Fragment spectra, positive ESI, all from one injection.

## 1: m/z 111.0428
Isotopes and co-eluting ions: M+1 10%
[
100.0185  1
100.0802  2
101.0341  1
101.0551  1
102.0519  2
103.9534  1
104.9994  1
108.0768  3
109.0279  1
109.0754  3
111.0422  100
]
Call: Small ions: 109.0279 C6H5O2+. No confident formula. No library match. RT = 547 s Collision energy 6.

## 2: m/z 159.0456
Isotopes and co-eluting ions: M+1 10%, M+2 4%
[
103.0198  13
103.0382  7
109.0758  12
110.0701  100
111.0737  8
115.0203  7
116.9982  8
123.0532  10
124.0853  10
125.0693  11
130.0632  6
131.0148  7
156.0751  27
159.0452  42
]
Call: Small ions: 110.0701 C5H8N3+. Possible markers: 110.0701 (histidine immonium). No confident formula. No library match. RT = 535 s Collision energy 10.

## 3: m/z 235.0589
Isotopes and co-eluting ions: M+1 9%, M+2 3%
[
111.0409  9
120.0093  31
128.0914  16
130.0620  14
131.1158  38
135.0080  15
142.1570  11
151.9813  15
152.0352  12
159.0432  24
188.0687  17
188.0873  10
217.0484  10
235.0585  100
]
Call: Mass differences fit H2O to 217.0484. No confident formula. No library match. RT = 543 s Collision energy 16.

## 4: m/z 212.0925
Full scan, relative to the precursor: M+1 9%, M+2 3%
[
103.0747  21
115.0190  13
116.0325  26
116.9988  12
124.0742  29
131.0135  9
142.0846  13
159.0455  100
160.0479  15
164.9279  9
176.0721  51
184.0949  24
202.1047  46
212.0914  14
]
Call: Mass differences fit 2 H2O to 176.0721. Small ions: 103.0747 C5H11O2+. No confident formula. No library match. RT = 536 s Collision energy 14.5.

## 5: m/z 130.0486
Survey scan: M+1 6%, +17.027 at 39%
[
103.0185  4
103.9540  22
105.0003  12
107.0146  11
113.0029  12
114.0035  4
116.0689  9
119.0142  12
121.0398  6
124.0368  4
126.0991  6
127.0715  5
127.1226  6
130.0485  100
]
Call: Ion formula probably C5H8NO3+. RT = 545 s Collision energy 8.

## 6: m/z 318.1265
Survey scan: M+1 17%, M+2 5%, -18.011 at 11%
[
109.0625  23 C5H7N3+•
110.0701  68 C5H8N3+
111.0531  36
112.0848  20
124.0859  15 C6H10N3+
130.0489  17 C5H8NO3+
154.0955  100 C7H12N3O+
156.0750  42 C6H10N3O2+
164.9273  18
190.0947  62
191.0784  13
223.9742  18
238.1149  39
288.1515  29
]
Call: Ion formula probably C12H20N3O7+. RT = 543 s Collision energy 23.
Chance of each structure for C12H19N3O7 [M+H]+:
O=C(O)C(Cc1cnc[nH]1)NC1OC(CO)C(O)C(O)C1O, p=0.17
N-(1-Deoxy-1-fructosyl)histidine, O=C(O)C(Cc1c[nH]cn1)NCC1(O)OC(CO)C(O)C1O, p=0.17
something else, p=0.66

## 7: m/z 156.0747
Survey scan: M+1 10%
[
103.0192  12
103.0382  7
108.0427  5
110.0702  100 C5H8N3+ histidine immonium
111.0420  5
111.0722  6
116.9984  28
123.0541  10
125.0692  7
129.0344  5
131.0126  5
141.0350  7
154.0967  7
156.0749  29 C6H10N3O2+ (precursor)
]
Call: [M+H]+ of C6H9N3O2, probably histidine, NC(Cc1c[nH]cn1)C(=O)O. Class: Carboxylic acids and derivatives. RT = 544 s Collision energy 10.
Chance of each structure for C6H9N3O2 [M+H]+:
histidine, NC(Cc1c[nH]cn1)C(=O)O, p=0.89
something else, p=0.11

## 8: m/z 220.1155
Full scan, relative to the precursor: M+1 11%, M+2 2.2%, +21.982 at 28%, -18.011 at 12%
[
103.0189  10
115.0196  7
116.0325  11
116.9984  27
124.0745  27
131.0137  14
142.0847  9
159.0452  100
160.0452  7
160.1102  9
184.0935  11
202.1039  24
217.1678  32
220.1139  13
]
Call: Ion formula probably C9H18NO5+. This scan alone may not settle the call. Much of the strong signal is not assigned to this ion. RT = 544 s Collision energy 15.

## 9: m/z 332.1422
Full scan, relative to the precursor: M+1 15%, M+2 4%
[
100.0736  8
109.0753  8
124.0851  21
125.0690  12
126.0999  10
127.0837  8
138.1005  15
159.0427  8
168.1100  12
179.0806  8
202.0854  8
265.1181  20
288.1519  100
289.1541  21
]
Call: Mass differences fit CO2 to 288.1519. Small ions: 138.1005 C7H12N3+, 124.0851 C6H10N3+, 109.0753 C6H9N2+. No confident formula. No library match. RT = 544 s Collision energy 24.

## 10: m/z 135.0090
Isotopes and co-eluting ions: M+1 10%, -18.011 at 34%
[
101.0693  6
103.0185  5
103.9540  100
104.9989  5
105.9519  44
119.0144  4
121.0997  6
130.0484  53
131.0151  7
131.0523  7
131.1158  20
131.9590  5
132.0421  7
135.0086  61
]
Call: No confident formula. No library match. RT = 528 s Collision energy 8.

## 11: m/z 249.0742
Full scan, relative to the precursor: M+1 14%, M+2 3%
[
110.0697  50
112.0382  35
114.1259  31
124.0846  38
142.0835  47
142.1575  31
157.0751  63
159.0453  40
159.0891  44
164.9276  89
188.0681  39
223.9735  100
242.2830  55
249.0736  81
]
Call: Small ions: 157.0751 C10H9N2+, 112.0382 C5H6NO2+, 110.0697 C5H8N3+. Possible markers: 110.0697 (histidine immonium). No confident formula. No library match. RT = 541 s Collision energy 17.

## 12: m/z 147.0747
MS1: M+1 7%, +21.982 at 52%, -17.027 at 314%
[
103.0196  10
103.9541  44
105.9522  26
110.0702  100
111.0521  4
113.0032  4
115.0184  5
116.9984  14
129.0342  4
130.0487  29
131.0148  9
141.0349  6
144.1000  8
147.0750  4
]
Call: Ion formula probably C5H11N2O3+. The call may need more than this one scan. Much of the strong signal is not assigned to this ion. RT = 550 s Collision energy 9.3.

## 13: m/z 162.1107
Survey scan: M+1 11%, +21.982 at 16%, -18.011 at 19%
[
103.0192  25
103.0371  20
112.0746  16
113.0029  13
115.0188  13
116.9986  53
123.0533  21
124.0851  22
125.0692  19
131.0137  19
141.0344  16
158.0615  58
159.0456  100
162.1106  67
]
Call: Mass differences fit C3H9N to 103.0371. No confident formula. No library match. RT = 547 s Collision energy 10.5.

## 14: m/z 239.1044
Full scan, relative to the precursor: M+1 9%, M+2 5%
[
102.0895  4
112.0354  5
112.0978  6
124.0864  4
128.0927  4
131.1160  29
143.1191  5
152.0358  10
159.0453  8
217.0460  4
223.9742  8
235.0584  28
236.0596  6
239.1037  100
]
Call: [M+H]+ of C8H18N2O4S; probably 4-(2-Hydroxyethyl)-1-piperazineethanesulfonic acid, O=S(=O)(O)CCN1CCN(CCO)CC1 or a near isomer. RT = 536 s Collision energy 17.

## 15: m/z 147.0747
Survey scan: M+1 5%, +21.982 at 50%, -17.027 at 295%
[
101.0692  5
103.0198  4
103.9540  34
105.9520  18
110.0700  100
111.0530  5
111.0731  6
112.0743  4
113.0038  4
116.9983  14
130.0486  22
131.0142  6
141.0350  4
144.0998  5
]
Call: Ion formula probably C5H11N2O3+. The call may need more than this one scan. RT = 534 s Collision energy 9.3.

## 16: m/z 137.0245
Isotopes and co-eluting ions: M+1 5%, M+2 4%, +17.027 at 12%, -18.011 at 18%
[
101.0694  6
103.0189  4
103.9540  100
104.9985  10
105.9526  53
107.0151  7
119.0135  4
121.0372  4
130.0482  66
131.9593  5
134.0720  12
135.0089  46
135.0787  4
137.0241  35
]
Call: Mass differences fit CH4O to 104.9985. No confident formula. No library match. RT = 549 s Collision energy 8.5.

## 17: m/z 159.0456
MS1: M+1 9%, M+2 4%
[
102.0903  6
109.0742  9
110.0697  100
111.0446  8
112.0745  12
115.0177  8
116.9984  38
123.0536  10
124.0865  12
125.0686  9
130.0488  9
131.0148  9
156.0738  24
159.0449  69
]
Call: Mass differences fit C3H6 to 116.9984. Small ions: 110.0697 C5H8N3+. Possible markers: 110.0697 (histidine immonium). No confident formula. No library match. RT = 543 s Collision energy 10.

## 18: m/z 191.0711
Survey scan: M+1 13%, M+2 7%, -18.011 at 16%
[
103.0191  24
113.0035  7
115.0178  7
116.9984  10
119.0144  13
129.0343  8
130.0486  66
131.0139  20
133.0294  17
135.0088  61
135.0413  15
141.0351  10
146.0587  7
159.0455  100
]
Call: Likely iron adduct ion: FeC7H19O2+. RT = 533 s Collision energy 13.

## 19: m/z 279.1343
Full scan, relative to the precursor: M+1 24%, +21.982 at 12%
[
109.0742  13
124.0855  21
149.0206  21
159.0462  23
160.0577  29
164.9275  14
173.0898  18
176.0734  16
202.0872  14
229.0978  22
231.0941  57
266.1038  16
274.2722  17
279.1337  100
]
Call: Small ions: 173.0898 C7H13N2O3+, 124.0855 C6H10N3+, 109.0742 C6H9N2+. No confident formula. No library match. RT = 540 s Collision energy 20.

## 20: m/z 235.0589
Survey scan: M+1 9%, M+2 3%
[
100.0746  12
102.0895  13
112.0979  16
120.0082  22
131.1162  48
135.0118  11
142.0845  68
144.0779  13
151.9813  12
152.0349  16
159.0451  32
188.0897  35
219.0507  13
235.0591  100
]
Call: No confident formula. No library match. RT = 552 s Collision energy 16.

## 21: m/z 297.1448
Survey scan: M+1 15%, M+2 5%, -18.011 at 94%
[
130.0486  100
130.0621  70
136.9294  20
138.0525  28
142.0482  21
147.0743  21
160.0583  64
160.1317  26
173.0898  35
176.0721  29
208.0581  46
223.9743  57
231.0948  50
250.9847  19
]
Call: Small ions: 147.0743 C5H11N2O3+, 130.0486 C5H8NO3+. Formula candidates: C11H25N2O5S+, score 0.14. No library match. RT = 530 s Collision energy 21.

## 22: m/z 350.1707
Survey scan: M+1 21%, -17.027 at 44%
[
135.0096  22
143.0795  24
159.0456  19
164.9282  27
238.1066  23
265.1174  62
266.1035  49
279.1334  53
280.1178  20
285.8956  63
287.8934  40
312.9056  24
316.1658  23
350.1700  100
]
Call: Small ions: 143.0795 C6H11N2O2+. No confident formula. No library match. RT = 548 s Collision energy 26.

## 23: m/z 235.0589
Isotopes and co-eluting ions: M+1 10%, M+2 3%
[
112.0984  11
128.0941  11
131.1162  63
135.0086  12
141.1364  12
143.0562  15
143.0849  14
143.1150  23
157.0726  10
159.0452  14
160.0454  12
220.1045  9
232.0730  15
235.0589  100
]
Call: No confident formula. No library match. RT = 535 s Collision energy 16.

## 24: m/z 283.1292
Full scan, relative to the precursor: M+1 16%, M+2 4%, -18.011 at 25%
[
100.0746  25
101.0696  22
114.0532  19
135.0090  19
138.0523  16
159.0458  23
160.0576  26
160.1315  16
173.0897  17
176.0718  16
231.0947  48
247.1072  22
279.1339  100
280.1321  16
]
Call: Ion formula probably C10H23N2O5S+. This scan alone may not settle the call. RT = 548 s Collision energy 20.

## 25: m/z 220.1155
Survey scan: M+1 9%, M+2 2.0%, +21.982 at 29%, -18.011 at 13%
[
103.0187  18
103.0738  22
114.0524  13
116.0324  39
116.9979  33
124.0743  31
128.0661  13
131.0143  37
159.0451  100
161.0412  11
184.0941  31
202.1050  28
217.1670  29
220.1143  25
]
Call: Ion formula probably C9H18NO5+. Much of the strong signal is not assigned to this ion. RT = 536 s Collision energy 15.

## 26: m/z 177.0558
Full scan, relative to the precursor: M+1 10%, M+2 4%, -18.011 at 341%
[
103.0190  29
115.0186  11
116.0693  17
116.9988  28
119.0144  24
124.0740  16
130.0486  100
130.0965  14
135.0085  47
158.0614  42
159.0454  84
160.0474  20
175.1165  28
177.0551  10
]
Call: Likely iron adduct ion: FeC6H17O2+. RT = 530 s Collision energy 11.7.

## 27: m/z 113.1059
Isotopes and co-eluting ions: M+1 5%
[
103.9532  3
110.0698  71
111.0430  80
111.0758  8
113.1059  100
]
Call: Ion formula probably C6H13N2+. Possibly formed in the source. Much of the strong signal is not assigned to this ion. RT = 539 s Collision energy 7.

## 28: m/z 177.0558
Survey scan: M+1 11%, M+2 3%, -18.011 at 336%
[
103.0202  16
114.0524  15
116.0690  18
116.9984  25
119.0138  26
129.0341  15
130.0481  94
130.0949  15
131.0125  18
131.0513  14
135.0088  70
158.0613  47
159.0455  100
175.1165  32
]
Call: Likely iron adduct ion: FeC6H17O2+. RT = 540 s Collision energy 11.7.

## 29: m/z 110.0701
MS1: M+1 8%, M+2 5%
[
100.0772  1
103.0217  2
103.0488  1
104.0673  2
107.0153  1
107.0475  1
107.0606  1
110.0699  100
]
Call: The ion is C5H8N3+. Possibly formed in the source. RT = 527 s Collision energy 6.

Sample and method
Source: Homo sapiens
Instrument: Agilent 6550 QTOF
Material: follicular fluid
Method: HILIC positive mode
This injection: sample source: Follicular fluid; fertility status: Control
Data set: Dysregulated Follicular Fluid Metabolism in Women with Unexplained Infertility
